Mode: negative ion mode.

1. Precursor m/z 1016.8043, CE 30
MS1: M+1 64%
# high (over 50%)
301.2170 [C20H29O2-]
# mid (10 to 50%)
257.2278 [C19H29-], 301.2555, 303.2342, 732.6075 [C45H83NO4P-], 1016.8002 [precursor]
# low (up to 10%)
357.3451
Result: Likely formula C61H112NO8P ([M-H]-, ion C61H111NO8P-). Class: Glycerophospholipids. Observed at 19.9 min.

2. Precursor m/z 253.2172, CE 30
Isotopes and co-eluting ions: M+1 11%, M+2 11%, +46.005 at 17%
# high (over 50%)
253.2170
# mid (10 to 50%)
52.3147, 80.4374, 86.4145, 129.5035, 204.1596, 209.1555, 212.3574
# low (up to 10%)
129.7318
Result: The ion is C16H29O2-. A better scan would help confirm this. Observed at 20.0 min.

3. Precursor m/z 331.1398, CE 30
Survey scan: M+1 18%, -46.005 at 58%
# high (over 50%)
59.0138 [C2H3O2-]
# mid (10 to 50%)
113.0040, 123.1209, 210.1949, 250.0627, 271.1209
Result: The ion is C15H23O8-. A better scan would help confirm this. Observed at 20.0 min.

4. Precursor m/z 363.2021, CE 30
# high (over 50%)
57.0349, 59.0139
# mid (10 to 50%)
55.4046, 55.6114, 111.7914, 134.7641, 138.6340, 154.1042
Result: Ion formula probably C17H31O8-. Much of the strong signal is not assigned to this ion. The spectrum may be mixed. Observed at 19.9 min.

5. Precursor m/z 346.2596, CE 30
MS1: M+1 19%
# high (over 50%)
59.0138 [C2H3O2-]
# mid (10 to 50%)
50.7498, 142.2081
# low (up to 10%)
113.3862, 160.6554, 201.7481
Result: The ion is C18H36NO5-. A better scan would help confirm this. Observed at 19.9 min.

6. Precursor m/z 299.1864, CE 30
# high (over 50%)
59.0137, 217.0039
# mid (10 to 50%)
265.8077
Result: Ion formula probably C16H27O5-. A better scan would help confirm this. The spectrum may be mixed. Observed at 19.9 min.

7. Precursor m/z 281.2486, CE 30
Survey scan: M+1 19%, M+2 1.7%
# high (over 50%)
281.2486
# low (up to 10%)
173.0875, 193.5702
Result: The ion is C18H33O2-. Possibly formed in the source. Observed at 19.9 min.

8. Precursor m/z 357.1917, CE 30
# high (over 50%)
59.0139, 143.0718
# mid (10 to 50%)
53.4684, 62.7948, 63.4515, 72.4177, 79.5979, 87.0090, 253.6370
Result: The ion is C18H29O7-. Much of the strong signal is not assigned to this ion. The spectrum may be mixed. Observed at 19.9 min.

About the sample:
Mass spectrometer: Thermo Orbitrap ID-X Tribrid
Study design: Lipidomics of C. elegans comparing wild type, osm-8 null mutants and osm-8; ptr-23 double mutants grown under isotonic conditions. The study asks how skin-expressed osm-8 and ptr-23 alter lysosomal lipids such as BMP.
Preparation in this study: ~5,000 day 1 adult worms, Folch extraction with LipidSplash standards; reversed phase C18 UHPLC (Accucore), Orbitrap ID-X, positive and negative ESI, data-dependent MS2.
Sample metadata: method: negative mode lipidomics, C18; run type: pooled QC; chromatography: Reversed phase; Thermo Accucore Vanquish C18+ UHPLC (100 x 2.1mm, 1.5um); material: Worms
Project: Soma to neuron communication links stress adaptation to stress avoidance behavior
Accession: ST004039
